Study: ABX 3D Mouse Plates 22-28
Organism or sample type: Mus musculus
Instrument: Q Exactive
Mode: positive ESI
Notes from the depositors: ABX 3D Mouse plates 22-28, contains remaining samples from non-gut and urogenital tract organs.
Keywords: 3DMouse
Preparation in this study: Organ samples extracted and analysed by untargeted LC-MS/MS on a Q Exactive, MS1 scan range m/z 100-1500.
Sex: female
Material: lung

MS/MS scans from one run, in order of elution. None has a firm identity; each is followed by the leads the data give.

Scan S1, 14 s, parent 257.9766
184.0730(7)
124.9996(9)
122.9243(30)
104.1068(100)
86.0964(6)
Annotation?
Likely inorganic or metal-containing ion. This scan alone may not settle the call.

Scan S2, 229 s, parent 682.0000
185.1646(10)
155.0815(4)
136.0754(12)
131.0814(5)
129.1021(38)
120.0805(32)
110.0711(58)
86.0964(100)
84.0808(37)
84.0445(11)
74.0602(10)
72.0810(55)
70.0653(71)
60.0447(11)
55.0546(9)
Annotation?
Fragments with one fitting formula: 136.0754 C8H10NO+, 129.1021 C6H13N2O+, 120.0805 C8H10N+, 110.0711 C5H8N3+, 86.0964 C5H12N+, 84.0808 C5H10N+, 84.0445 C4H6NO+, 74.0602 C3H8NO+, 72.0810 C4H10N+, 70.0653 C4H8N+, 60.0447 C2H6NO+, 55.0546 C4H7+.

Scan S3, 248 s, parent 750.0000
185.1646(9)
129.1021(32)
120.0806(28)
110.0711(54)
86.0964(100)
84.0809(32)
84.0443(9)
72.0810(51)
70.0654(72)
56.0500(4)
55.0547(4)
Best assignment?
Fragments with one fitting formula: 129.1021 C6H13N2O+, 120.0806 C8H10N+, 110.0711 C5H8N3+, 86.0964 C5H12N+, 84.0809 C5H10N+, 84.0443 C4H6NO+, 72.0810 C4H10N+, 70.0654 C4H8N+.

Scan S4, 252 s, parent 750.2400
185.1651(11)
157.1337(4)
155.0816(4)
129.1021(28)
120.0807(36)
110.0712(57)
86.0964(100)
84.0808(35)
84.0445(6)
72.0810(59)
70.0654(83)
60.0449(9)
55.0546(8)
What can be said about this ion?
Ranked ion formulas (unconfirmed): C26H44N3O22+ (95% of fragment height). Fragments with one fitting formula: 129.1021 C6H13N2O+, 120.0807 C8H10N+, 110.0712 C5H8N3+, 86.0964 C5H12N+, 84.0808 C5H10N+, 84.0445 C4H6NO+, 72.0810 C4H10N+, 70.0654 C4H8N+, 60.0449 C2H6NO+, 55.0546 C4H7+.

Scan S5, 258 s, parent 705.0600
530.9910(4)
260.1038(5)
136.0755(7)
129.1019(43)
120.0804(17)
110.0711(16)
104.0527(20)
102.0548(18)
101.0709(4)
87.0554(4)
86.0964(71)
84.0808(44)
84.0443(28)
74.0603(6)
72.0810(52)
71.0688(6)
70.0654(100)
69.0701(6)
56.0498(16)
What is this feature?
Fragments with one fitting formula: 136.0755 C8H10NO+, 129.1019 C6H13N2O+, 120.0804 C8H10N+, 110.0711 C5H8N3+, 102.0548 C4H8NO2+, 86.0964 C5H12N+, 84.0808 C5H10N+, 84.0443 C4H6NO+, 74.0603 C3H8NO+, 72.0810 C4H10N+, 70.0654 C4H8N+, 69.0701 C5H9+, 56.0498 C3H6N+.

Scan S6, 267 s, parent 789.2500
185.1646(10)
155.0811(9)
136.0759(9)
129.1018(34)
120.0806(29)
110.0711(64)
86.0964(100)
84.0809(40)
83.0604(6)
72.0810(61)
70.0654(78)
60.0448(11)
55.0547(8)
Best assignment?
Fragments with one fitting formula: 155.0811 C7H11N2O2+, 136.0759 C8H10NO+, 129.1018 C6H13N2O+, 120.0806 C8H10N+, 110.0711 C5H8N3+, 86.0964 C5H12N+, 84.0809 C5H10N+, 83.0604 C4H7N2+, 72.0810 C4H10N+, 70.0654 C4H8N+, 60.0448 C2H6NO+, 55.0547 C4H7+.

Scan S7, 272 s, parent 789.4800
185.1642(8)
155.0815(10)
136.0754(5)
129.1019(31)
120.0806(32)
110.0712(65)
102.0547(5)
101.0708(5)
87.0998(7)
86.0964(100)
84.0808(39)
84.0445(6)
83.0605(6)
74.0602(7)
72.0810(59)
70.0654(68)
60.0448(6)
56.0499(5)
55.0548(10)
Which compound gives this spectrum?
Fragments with one fitting formula: 155.0815 C7H11N2O2+, 136.0754 C8H10NO+, 129.1019 C6H13N2O+, 120.0806 C8H10N+, 110.0712 C5H8N3+, 86.0964 C5H12N+, 84.0808 C5H10N+, 84.0445 C4H6NO+, 83.0605 C4H7N2+, 74.0602 C3H8NO+, 72.0810 C4H10N+, 70.0654 C4H8N+, 60.0448 C2H6NO+, 56.0499 C3H6N+, 55.0548 C4H7+.

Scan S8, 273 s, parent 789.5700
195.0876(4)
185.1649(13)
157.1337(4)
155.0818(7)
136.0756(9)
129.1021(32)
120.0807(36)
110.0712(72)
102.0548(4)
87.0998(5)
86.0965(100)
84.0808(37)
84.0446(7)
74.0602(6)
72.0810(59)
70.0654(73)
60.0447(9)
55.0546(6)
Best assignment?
Fragments with one fitting formula: 155.0818 C7H11N2O2+, 136.0756 C8H10NO+, 129.1021 C6H13N2O+, 120.0807 C8H10N+, 110.0712 C5H8N3+, 86.0965 C5H12N+, 84.0808 C5H10N+, 84.0446 C4H6NO+, 74.0602 C3H8NO+, 72.0810 C4H10N+, 70.0654 C4H8N+, 60.0447 C2H6NO+, 55.0546 C4H7+.

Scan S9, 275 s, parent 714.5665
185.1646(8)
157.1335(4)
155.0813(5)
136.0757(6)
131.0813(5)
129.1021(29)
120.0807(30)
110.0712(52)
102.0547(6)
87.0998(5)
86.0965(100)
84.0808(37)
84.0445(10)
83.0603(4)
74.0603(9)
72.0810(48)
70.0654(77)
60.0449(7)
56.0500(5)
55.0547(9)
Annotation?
Fragments with one fitting formula: 155.0813 C7H11N2O2+, 136.0757 C8H10NO+, 131.0813 C5H11N2O2+, 129.1021 C6H13N2O+, 120.0807 C8H10N+, 110.0712 C5H8N3+, 102.0547 C4H8NO2+, 86.0965 C5H12N+, 84.0808 C5H10N+, 84.0445 C4H6NO+, 74.0603 C3H8NO+, 72.0810 C4H10N+, 70.0654 C4H8N+, 60.0449 C2H6NO+, 56.0500 C3H6N+, 55.0547 C4H7+.

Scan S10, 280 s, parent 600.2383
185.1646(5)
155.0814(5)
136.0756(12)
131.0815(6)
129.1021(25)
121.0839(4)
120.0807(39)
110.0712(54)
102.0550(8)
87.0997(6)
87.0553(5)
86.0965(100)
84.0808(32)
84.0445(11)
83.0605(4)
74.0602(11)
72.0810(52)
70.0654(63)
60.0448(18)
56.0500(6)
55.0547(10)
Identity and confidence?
Ranked ion formulas (unconfirmed): C26H38N3O13+ (97% of fragment height). Fragments with one fitting formula: 136.0756 C8H10NO+, 131.0815 C5H11N2O2+, 129.1021 C6H13N2O+, 120.0807 C8H10N+, 110.0712 C5H8N3+, 102.0550 C4H8NO2+, 86.0965 C5H12N+, 84.0808 C5H10N+, 84.0445 C4H6NO+, 74.0602 C3H8NO+, 72.0810 C4H10N+, 70.0654 C4H8N+, 60.0448 C2H6NO+, 56.0500 C3H6N+, 55.0547 C4H7+.

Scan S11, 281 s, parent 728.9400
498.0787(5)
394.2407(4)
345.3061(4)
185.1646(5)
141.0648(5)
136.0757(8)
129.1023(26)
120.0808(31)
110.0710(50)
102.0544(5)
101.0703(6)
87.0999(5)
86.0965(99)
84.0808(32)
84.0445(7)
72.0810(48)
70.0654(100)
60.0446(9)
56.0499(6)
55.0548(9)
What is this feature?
Fragments with one fitting formula: 136.0757 C8H10NO+, 129.1023 C6H13N2O+, 120.0808 C8H10N+, 110.0710 C5H8N3+, 101.0703 C4H9N2O+, 86.0965 C5H12N+, 84.0808 C5H10N+, 84.0445 C4H6NO+, 72.0810 C4H10N+, 70.0654 C4H8N+, 60.0446 C2H6NO+, 56.0499 C3H6N+, 55.0548 C4H7+.

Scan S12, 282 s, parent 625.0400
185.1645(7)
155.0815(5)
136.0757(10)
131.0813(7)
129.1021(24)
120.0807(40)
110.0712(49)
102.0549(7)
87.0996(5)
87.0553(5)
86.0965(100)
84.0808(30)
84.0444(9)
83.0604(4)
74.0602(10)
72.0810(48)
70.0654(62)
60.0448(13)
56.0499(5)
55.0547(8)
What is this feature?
Fragments with one fitting formula: 136.0757 C8H10NO+, 131.0813 C5H11N2O2+, 129.1021 C6H13N2O+, 120.0807 C8H10N+, 110.0712 C5H8N3+, 102.0549 C4H8NO2+, 87.0553 C3H7N2O+, 86.0965 C5H12N+, 84.0808 C5H10N+, 84.0444 C4H6NO+, 74.0602 C3H8NO+, 72.0810 C4H10N+, 70.0654 C4H8N+, 60.0448 C2H6NO+, 56.0499 C3H6N+, 55.0547 C4H7+.

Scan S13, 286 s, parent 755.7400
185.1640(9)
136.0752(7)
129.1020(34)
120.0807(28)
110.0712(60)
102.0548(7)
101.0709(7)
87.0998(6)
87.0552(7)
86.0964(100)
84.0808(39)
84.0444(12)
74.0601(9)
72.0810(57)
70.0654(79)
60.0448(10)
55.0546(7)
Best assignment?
Fragments with one fitting formula: 136.0752 C8H10NO+, 129.1020 C6H13N2O+, 120.0807 C8H10N+, 110.0712 C5H8N3+, 102.0548 C4H8NO2+, 101.0709 C4H9N2O+, 87.0552 C3H7N2O+, 86.0964 C5H12N+, 84.0808 C5H10N+, 84.0444 C4H6NO+, 74.0601 C3H8NO+, 72.0810 C4H10N+, 70.0654 C4H8N+, 60.0448 C2H6NO+, 55.0546 C4H7+.

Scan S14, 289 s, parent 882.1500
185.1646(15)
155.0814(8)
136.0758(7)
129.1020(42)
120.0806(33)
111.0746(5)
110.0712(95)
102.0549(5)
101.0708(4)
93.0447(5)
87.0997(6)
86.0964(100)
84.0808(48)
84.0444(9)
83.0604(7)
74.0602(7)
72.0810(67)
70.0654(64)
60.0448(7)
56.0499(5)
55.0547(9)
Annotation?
Fragments with one fitting formula: 155.0814 C7H11N2O2+, 136.0758 C8H10NO+, 129.1020 C6H13N2O+, 120.0806 C8H10N+, 110.0712 C5H8N3+, 102.0549 C4H8NO2+, 86.0964 C5H12N+, 84.0808 C5H10N+, 84.0444 C4H6NO+, 83.0604 C4H7N2+, 74.0602 C3H8NO+, 72.0810 C4H10N+, 70.0654 C4H8N+, 60.0448 C2H6NO+, 55.0547 C4H7+.

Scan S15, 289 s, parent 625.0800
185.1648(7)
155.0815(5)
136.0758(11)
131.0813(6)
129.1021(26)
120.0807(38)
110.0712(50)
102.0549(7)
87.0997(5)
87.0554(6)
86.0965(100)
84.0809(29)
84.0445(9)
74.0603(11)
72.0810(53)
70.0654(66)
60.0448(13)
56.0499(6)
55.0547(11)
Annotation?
Fragments with one fitting formula: 136.0758 C8H10NO+, 131.0813 C5H11N2O2+, 129.1021 C6H13N2O+, 120.0807 C8H10N+, 110.0712 C5H8N3+, 102.0549 C4H8NO2+, 87.0554 C3H7N2O+, 86.0965 C5H12N+, 84.0809 C5H10N+, 84.0445 C4H6NO+, 74.0603 C3H8NO+, 72.0810 C4H10N+, 70.0654 C4H8N+, 60.0448 C2H6NO+, 56.0499 C3H6N+, 55.0547 C4H7+.

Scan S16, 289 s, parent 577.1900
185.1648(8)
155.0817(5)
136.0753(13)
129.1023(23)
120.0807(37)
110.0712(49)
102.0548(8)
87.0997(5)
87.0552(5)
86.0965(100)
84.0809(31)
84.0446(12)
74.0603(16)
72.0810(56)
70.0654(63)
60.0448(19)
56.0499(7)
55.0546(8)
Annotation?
Fragments with one fitting formula: 155.0817 C7H11N2O2+, 136.0753 C8H10NO+, 129.1023 C6H13N2O+, 120.0807 C8H10N+, 110.0712 C5H8N3+, 102.0548 C4H8NO2+, 87.0552 C3H7N2O+, 86.0965 C5H12N+, 84.0809 C5H10N+, 84.0446 C4H6NO+, 74.0603 C3H8NO+, 72.0810 C4H10N+, 70.0654 C4H8N+, 60.0448 C2H6NO+, 56.0499 C3H6N+, 55.0546 C4H7+.

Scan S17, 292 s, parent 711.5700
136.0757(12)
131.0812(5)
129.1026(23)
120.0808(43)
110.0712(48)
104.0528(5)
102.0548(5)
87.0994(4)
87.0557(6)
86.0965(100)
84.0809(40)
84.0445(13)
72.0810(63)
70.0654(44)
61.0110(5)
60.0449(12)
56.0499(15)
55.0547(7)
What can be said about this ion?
Fragments with one fitting formula: 136.0757 C8H10NO+, 129.1026 C6H13N2O+, 120.0808 C8H10N+, 110.0712 C5H8N3+, 102.0548 C4H8NO2+, 87.0557 C3H7N2O+, 86.0965 C5H12N+, 84.0809 C5H10N+, 84.0445 C4H6NO+, 72.0810 C4H10N+, 70.0654 C4H8N+, 60.0449 C2H6NO+, 56.0499 C3H6N+, 55.0547 C4H7+.

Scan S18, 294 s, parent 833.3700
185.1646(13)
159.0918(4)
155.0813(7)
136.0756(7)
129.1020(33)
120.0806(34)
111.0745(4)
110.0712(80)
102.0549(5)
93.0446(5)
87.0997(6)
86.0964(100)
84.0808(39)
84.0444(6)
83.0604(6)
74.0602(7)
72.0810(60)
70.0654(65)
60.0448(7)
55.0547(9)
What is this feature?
Fragments with one fitting formula: 155.0813 C7H11N2O2+, 136.0756 C8H10NO+, 129.1020 C6H13N2O+, 120.0806 C8H10N+, 110.0712 C5H8N3+, 86.0964 C5H12N+, 84.0808 C5H10N+, 84.0444 C4H6NO+, 83.0604 C4H7N2+, 74.0602 C3H8NO+, 72.0810 C4H10N+, 70.0654 C4H8N+, 60.0448 C2H6NO+, 55.0547 C4H7+.

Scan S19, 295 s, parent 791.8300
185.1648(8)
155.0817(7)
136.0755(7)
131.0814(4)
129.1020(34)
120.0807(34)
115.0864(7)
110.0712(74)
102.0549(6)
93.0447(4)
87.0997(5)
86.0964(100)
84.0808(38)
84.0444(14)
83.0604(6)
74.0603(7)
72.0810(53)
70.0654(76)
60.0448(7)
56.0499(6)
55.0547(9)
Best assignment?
Fragments with one fitting formula: 155.0817 C7H11N2O2+, 136.0755 C8H10NO+, 129.1020 C6H13N2O+, 120.0807 C8H10N+, 115.0864 C5H11N2O+, 110.0712 C5H8N3+, 102.0549 C4H8NO2+, 86.0964 C5H12N+, 84.0808 C5H10N+, 84.0444 C4H6NO+, 83.0604 C4H7N2+, 74.0603 C3H8NO+, 72.0810 C4H10N+, 70.0654 C4H8N+, 60.0448 C2H6NO+, 56.0499 C3H6N+, 55.0547 C4H7+.

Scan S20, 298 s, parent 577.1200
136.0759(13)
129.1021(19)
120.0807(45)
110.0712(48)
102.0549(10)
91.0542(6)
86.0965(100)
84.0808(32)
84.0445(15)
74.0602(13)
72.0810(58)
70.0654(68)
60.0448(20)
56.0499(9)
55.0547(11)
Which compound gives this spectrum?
Fragments with one fitting formula: 136.0759 C8H10NO+, 129.1021 C6H13N2O+, 120.0807 C8H10N+, 110.0712 C5H8N3+, 102.0549 C4H8NO2+, 91.0542 C7H7+, 86.0965 C5H12N+, 84.0808 C5H10N+, 84.0445 C4H6NO+, 74.0602 C3H8NO+, 72.0810 C4H10N+, 70.0654 C4H8N+, 60.0448 C2H6NO+, 56.0499 C3H6N+, 55.0547 C4H7+.

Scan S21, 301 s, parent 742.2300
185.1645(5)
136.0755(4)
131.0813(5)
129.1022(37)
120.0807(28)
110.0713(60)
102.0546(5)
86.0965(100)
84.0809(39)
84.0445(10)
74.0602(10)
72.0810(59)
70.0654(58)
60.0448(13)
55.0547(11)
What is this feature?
Fragments with one fitting formula: 129.1022 C6H13N2O+, 120.0807 C8H10N+, 110.0713 C5H8N3+, 86.0965 C5H12N+, 84.0809 C5H10N+, 84.0445 C4H6NO+, 74.0602 C3H8NO+, 72.0810 C4H10N+, 70.0654 C4H8N+, 60.0448 C2H6NO+, 55.0547 C4H7+.

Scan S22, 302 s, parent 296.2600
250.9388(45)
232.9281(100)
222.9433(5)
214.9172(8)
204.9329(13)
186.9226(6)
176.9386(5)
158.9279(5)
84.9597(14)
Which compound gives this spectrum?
Likely inorganic or metal-containing ion.
